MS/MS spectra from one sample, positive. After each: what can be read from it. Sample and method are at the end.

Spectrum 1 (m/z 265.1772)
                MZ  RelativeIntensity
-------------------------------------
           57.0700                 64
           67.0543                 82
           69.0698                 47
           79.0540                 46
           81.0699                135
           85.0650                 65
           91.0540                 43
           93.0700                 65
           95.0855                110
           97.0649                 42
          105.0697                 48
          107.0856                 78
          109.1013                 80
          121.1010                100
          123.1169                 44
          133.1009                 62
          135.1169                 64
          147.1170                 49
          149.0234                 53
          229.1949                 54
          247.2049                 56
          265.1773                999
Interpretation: Ion formula probably C14H26NaO3+. This ion alone may not settle the call. Confidence 0.74. Eluted at 4.9 min.
Peak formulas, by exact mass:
- 57.0700 C4H9+
- 67.0543 C5H7+
- 69.0698 C5H9+
- 79.0540 C6H7+
- 81.0699 C6H9+
- 85.0650 C5H9O+
- 91.0540 C7H7+
- 93.0700 C7H9+
- 95.0855 C7H11+
- 97.0649 C6H9O+
- 105.0697 C8H9+
- 107.0856 C8H11+
- 109.1013 C8H13+
- 121.1010 C9H13+
- 123.1169 C9H15+
- 133.1009 C10H13+
- 135.1169 C10H15+
- 147.1170 C11H15+
- 265.1773 precursor

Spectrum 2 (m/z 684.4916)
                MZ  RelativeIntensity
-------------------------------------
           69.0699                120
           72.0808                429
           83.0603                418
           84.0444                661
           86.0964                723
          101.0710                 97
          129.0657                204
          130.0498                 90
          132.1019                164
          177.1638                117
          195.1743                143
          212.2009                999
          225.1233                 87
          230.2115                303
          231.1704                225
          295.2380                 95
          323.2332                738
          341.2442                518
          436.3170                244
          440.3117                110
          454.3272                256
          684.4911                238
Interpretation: Ion formula probably C35H66N5O8+. Confidence 0.55. Eluted at 4.6 min.
Peak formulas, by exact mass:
- 69.0699 C5H9+
- 72.0808 C4H10N+
- 83.0603 C4H7N2+
- 84.0444 C4H6NO+
- 86.0964 C5H12N+
- 101.0710 C4H9N2O+
- 129.0657 C5H9N2O2+
- 130.0498 C5H8NO3+
- 132.1019 C6H14NO2+
- 177.1638 C13H21+
- 195.1743 C13H23O+
- 212.2009 C13H26NO+
- 225.1233 C11H17N2O3+
- 230.2115 C13H28NO2+
- 231.1704 C11H23N2O3+
- 295.2380 C17H31N2O2+
- 323.2332 C18H31N2O3+
- 341.2442 C18H33N2O4+
- 436.3170 C24H42N3O4+
- 440.3117 C23H42N3O5+
- 454.3272 C24H44N3O5+
- 684.4911 precursor

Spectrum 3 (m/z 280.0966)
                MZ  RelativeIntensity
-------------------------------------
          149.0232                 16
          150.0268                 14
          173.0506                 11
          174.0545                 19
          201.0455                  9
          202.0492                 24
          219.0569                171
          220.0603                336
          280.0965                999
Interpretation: Probably not a sample metabolite as such: calcium adduct ion, CaC11H18N3O3+. Confidence 0.67. Eluted at 3.3 min.

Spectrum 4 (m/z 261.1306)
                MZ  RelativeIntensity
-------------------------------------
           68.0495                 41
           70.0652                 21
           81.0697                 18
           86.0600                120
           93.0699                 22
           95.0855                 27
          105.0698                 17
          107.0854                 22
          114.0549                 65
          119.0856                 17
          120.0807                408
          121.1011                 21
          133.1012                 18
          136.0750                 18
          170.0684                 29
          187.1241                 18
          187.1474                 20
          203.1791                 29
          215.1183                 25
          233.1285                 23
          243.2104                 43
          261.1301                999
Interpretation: Low-mass fragments fit 121.1011 C9H13+, 120.0807 C8H10N+, 114.0549 C5H8NO2+, 107.0854 C8H11+, 95.0855 C7H11+, 93.0699 C7H9+, 86.0600 C4H8NO+, 70.0652 C4H8N+, 68.0495 C4H6N+. Eluted at 4.4 min.

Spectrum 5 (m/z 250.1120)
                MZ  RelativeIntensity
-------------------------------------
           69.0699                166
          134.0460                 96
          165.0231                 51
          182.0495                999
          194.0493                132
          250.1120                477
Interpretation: Tentatively N-(3-methylbut-2-enyl)-2-methylsulfanyl-7H-purin-6-amine, CSc1nc(NCC=C(C)C)c2[nH]cnc2n1 (C11H15N5S, [M+H]+). Confidence 0.62. Eluted at 3.1 min.
Ranked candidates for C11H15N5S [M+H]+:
- N-(3-methylbut-2-enyl)-2-methylsulfanyl-7H-purin-6-amine, CSc1nc(NCC=C(C)C)c2[nH]cnc2n1 (0.62)
- not listed (0.38)
Peak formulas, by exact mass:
- 69.0699 C5H9+
- 134.0460 C5H4N5+
- 165.0231 C6H5N4S+
- 182.0495 C6H8N5S+
- 194.0493 C7H8N5S+
- 250.1120 precursor

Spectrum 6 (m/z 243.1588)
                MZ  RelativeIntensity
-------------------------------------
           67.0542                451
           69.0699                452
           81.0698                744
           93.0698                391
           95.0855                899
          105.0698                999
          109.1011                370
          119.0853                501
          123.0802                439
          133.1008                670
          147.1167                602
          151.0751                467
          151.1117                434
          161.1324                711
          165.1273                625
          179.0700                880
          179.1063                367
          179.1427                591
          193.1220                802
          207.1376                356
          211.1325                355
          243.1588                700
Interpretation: Ion C13H23O4+, likely [M+H]+ of C13H22O4; structure open. Confidence 0.73. Eluted at 3.2 min.
Peak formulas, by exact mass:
- 67.0542 C5H7+
- 69.0699 C5H9+
- 81.0698 C6H9+
- 93.0698 C7H9+
- 95.0855 C7H11+
- 105.0698 C8H9+
- 109.1011 C8H13+
- 119.0853 C9H11+
- 123.0802 C8H11O+
- 133.1008 C10H13+
- 147.1167 C11H15+
- 151.1117 C10H15O+
- 161.1324 C12H17+
- 165.1273 C11H17O+
- 179.1063 C11H15O2+
- 179.1427 C12H19O+
- 193.1220 C12H17O2+
- 207.1376 C13H19O2+
- 211.1325 C12H19O3+
- 243.1588 precursor

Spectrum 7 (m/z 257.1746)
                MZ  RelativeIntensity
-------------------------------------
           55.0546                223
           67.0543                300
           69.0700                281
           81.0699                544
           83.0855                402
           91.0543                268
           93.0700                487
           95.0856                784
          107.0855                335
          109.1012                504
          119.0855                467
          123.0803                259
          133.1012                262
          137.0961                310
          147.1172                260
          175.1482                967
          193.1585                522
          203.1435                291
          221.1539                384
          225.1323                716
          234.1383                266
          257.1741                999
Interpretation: Likely the lipid FA 14:2;O2 (C14H24O4, [M+H]+). Confidence 0.71. Eluted at 4.3 min.
Peak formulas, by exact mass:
- 55.0546 C4H7+
- 67.0543 C5H7+
- 69.0700 C5H9+
- 81.0699 C6H9+
- 83.0855 C6H11+
- 91.0543 C7H7+
- 93.0700 C7H9+
- 95.0856 C7H11+
- 107.0855 C8H11+
- 109.1012 C8H13+
- 119.0855 C9H11+
- 123.0803 C8H11O+
- 133.1012 C10H13+
- 137.0961 C9H13O+
- 147.1172 C11H15+
- 175.1482 C13H19+
- 193.1585 C13H21O+
- 203.1435 C14H19O+
- 221.1539 C14H21O2+
- 257.1741 precursor

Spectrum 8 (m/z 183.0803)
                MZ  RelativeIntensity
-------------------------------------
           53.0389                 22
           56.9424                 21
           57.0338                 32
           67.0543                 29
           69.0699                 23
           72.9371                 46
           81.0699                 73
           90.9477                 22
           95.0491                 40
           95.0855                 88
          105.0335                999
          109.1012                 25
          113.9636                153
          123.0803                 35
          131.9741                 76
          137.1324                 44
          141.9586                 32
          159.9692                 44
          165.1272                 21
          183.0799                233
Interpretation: Likely Benzophenone, O=C(c1ccccc1)c1ccccc1 (C13H10O, [M+H]+). Confidence 0.73. Eluted at 3.7 min.
Ranked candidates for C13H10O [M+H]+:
- Benzophenone, O=C(c1ccccc1)c1ccccc1 (0.73)
- C=C1C=CC=C1C(=O)c1ccccc1 (in silico) (0.04)
- not listed (0.23)
Peak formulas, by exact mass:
- 95.0491 C6H7O+
- 105.0335 C7H5O+ benzoyl
- 183.0799 precursor

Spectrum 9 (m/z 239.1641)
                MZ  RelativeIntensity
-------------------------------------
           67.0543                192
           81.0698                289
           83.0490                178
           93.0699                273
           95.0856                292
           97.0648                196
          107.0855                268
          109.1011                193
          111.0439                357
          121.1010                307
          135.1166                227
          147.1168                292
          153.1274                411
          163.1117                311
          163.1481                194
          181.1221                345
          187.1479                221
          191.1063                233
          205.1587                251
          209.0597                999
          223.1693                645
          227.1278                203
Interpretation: Ion formula C14H23O3+; adduct and structure open. Confidence 0.96. Eluted at 3.5 min.
Peak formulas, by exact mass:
- 67.0543 C5H7+
- 81.0698 C6H9+
- 83.0490 C5H7O+
- 93.0699 C7H9+
- 95.0856 C7H11+
- 97.0648 C6H9O+
- 107.0855 C8H11+
- 109.1011 C8H13+
- 111.0439 C6H7O2+
- 121.1010 C9H13+
- 135.1166 C10H15+
- 147.1168 C11H15+
- 153.1274 C10H17O+
- 163.1117 C11H15O+
- 163.1481 C12H19+
- 181.1221 C11H17O2+
- 191.1063 C12H15O2+

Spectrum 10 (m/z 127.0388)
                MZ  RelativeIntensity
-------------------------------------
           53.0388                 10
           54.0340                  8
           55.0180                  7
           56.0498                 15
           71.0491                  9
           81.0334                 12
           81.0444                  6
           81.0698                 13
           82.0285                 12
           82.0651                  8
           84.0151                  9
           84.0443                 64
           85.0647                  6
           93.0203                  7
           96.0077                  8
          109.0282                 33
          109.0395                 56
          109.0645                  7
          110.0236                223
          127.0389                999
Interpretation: Ion formula C6H7O3+; adduct and structure open. Eluted at 4.8 min.

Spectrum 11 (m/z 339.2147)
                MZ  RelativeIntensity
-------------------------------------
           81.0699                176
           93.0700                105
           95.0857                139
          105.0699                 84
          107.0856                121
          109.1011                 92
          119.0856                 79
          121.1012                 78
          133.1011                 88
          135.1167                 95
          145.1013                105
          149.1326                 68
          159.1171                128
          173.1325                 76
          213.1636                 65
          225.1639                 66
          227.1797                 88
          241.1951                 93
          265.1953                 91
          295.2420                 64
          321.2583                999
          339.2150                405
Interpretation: Low-mass fragments fit 173.1325 C13H17+, 159.1171 C12H15+, 149.1326 C11H17+, 145.1013 C11H13+, 135.1167 C10H15+, 133.1011 C10H13+, 121.1012 C9H13+, 119.0856 C9H11+, 109.1011 C8H13+, 107.0856 C8H11+, 105.0699 C8H9+, 95.0857 C7H11+, 93.0700 C7H9+, 81.0699 C6H9+. Eluted at 4.3 min.

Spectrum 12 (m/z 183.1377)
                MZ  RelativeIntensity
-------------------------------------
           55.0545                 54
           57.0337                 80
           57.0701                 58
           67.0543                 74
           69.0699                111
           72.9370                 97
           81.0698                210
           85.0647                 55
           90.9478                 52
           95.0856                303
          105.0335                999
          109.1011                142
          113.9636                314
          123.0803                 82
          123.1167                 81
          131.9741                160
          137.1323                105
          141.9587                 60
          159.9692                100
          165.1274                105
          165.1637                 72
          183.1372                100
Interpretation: Ion C11H19O2+, likely [M+H]+ of C11H18O2; structure open. Much of the strong signal is not assigned to this ion. Eluted at 3.7 min.

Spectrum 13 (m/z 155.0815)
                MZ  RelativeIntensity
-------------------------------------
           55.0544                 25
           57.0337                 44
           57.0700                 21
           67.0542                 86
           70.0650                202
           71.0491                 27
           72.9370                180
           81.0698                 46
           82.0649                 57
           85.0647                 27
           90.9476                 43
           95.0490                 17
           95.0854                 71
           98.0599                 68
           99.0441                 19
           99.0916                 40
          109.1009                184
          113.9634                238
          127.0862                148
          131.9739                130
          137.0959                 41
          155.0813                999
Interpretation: Ion formula C7H11N2O2+; adduct and structure open. Eluted at 3.1 min.

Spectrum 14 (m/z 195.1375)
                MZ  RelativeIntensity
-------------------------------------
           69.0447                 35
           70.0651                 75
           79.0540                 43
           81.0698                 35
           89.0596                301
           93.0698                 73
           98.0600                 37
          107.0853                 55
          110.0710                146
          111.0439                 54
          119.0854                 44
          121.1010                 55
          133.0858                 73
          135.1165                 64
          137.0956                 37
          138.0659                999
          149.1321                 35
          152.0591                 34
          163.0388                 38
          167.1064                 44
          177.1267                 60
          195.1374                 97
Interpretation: Ion C12H19O2+, likely [M+H]+ of C12H18O2; structure open. Eluted at 3.2 min.

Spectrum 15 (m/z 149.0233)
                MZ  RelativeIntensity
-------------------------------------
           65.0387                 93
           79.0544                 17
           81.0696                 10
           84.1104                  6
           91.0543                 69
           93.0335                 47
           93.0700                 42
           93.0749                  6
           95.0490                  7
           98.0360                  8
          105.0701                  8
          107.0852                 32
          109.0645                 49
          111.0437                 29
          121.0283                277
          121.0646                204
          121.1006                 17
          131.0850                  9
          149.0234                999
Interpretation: Ion formula C8H5O3+; adduct and structure open. Eluted at 3.3 min.

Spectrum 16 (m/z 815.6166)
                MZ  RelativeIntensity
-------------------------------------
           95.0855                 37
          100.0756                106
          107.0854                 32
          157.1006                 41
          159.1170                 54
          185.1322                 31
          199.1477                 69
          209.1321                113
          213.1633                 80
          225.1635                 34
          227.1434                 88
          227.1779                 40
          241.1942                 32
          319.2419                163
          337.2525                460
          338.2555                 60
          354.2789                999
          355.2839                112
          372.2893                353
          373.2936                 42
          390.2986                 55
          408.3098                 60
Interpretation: Ion formula probably C48H83N2O8+. Confidence 0.87. Eluted at 3.2 min.
Ranked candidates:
- CC(CCC(N)=O)C1CCC2C3C(O)CC4CC(O)CCC4(C)C3CC(O)C12C as [2M+H]+ (0.30)
- CC(CCC(=O)NC1CCC2(C)C(C1)CC(O)C1C2CC(O)C2(C)C(C(C)CCC(=O)O)CCC12)C1CCC2C3C(O)CC4CC(O)CCC4(C)C3CC(O)C12C as [M+NH4]+ (0.03)
- not listed (0.67)
Peak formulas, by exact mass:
- 100.0756 C5H10NO+
- 157.1006 C12H13+
- 159.1170 C12H15+
- 199.1477 C15H19+
- 209.1321 C16H17+
- 213.1633 C16H21+
- 227.1434 C16H19O+
- 319.2419 C24H31+
- 337.2525 C24H33O+
- 354.2789 C24H36NO+
- 372.2893 C24H38NO2+
- 408.3098 C24H42NO4+

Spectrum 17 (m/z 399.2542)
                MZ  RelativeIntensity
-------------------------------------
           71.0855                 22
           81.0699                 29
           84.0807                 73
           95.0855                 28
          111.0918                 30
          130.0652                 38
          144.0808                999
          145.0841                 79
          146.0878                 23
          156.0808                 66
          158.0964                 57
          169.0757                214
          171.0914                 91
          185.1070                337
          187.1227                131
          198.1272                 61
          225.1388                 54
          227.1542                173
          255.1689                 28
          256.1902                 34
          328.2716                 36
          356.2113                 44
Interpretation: Ion C26H31N4+, likely [M+H]+ of C26H30N4; structure open. Confidence 0.80. Eluted at 3.3 min.
Peak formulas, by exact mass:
- 84.0807 C5H10N+
- 144.0808 C10H10N+
- 156.0808 C11H10N+
- 158.0964 C11H12N+
- 169.0757 C11H9N2+
- 171.0914 C11H11N2+
- 185.1070 C12H13N2+
- 187.1227 C12H15N2+
- 198.1272 C14H16N+
- 225.1388 C15H17N2+
- 227.1542 C15H19N2+
- 356.2113 C24H26N3+

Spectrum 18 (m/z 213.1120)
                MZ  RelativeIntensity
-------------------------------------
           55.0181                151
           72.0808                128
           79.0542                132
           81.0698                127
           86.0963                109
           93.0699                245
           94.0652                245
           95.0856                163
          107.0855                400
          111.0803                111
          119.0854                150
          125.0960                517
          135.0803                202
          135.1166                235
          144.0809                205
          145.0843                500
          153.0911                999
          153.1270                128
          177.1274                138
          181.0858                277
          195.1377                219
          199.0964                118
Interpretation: Neutral losses: CH4O to 181.0858, C2H4O2 to 153.0911, C5H8O4 to 81.0698. Low-mass fragments fit 144.0809 C10H10N+, 135.1166 C10H15+, 135.0803 C9H11O+, 125.0960 C8H13O+, 119.0854 C9H11+, 111.0803 C7H11O+, 107.0855 C8H11+, 95.0856 C7H11+, 94.0652 C6H8N+, 93.0699 C7H9+, 81.0698 C6H9+, 79.0542 C6H7+, 72.0808 C4H10N+, 55.0181 C3H3O+. Eluted at 3.1 min.

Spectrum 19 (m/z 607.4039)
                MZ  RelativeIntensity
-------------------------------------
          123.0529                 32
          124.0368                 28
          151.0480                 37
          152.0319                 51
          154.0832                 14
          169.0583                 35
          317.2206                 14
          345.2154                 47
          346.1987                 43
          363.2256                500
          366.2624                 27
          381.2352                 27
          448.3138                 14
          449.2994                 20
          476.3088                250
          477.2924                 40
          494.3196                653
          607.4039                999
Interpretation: Ion formula probably C30H56N4NaO7+. Confidence 0.70. Eluted at 4.1 min.
Peak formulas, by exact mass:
- 123.0529 C4H8N2NaO+
- 124.0368 C4H7NNaO2+
- 151.0480 C5H8N2NaO2+
- 152.0319 C5H7NNaO3+
- 169.0583 C5H10N2NaO3+
- 345.2154 C18H30N2NaO3+
- 346.1987 C18H29NNaO4+
- 363.2256 C18H32N2NaO4+
- 366.2624 C19H37NNaO4+
- 476.3088 C24H43N3NaO5+
- 477.2924 C24H42N2NaO6+
- 494.3196 C24H45N3NaO6+
- 607.4039 precursor

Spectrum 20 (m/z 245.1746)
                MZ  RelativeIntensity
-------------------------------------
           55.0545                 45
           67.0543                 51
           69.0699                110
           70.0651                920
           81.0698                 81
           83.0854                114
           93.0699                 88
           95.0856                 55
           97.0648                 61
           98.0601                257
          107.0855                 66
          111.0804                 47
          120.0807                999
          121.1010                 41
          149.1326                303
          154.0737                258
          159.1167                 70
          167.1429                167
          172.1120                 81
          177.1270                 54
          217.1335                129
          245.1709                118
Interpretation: Low-mass fragments fit 172.1120 C12H14N+, 167.1429 C11H19O+, 120.0807 C8H10N+, 97.0648 C6H9O+, 95.0856 C7H11+, 83.0854 C6H11+, 81.0698 C6H9+, 70.0651 C4H8N+, 69.0699 C5H9+, 67.0543 C5H7+. Eluted at 3.9 min.

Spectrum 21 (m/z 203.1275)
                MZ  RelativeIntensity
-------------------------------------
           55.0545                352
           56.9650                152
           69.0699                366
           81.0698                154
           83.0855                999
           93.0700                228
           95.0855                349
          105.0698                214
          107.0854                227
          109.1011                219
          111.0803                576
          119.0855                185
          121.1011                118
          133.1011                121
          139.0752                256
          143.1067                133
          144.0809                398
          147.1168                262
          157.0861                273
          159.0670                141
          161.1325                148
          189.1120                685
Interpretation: Ion formula probably C10H19O4+. The call may need more than this one scan. Confidence 0.59. Eluted at 3.3 min.
Ranked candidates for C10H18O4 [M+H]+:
- 8-ethoxy-8-oxooctanoic acid, CCOC(=O)CCCCCCC(=O)O (0.10)
- Dimethyl suberate, COC(=O)CCCCCCC(=O)OC (0.07)
- Sebacic acid, O=C(O)CCCCCCCCC(=O)O (0.05)
- COC(=O)CCCCCCCC(=O)O (0.04)
- not listed (0.74)
Peak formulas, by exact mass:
- 55.0545 C4H7+
- 69.0699 C5H9+
- 81.0698 C6H9+
- 83.0855 C6H11+
- 93.0700 C7H9+
- 95.0855 C7H11+
- 105.0698 C8H9+
- 107.0854 C8H11+
- 109.1011 C8H13+
- 111.0803 C7H11O+
- 119.0855 C9H11+
- 121.1011 C9H13+
- 139.0752 C8H11O2+
- 143.1067 C8H15O2+
- 157.0861 C8H13O3+
- 189.1120 C9H17O4+

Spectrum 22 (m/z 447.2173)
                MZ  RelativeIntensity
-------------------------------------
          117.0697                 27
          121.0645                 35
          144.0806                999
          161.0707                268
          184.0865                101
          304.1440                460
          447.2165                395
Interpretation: Ion formula probably C29H27N4O+. Confidence 0.73. Eluted at 3.1 min.
Peak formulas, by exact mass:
- 144.0806 C10H10N+
- 161.0707 C9H9N2O+
- 184.0865 C11H10N3+
- 304.1440 C19H18N3O+
- 447.2165 precursor

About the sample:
Species: Bacillus licheniformis
Instrument: Q Exactive Plus
Preparation in this study: Bacterial cultures extracted with ethyl acetate; Q Exactive Plus, electrospray positive mode.
Extract: ethyl acetate
Material: bacterial culture extract from marine coral isolate
Method: Q Exactive Plus, positive ESI
Title: 18 Bacterial Strains 03092020
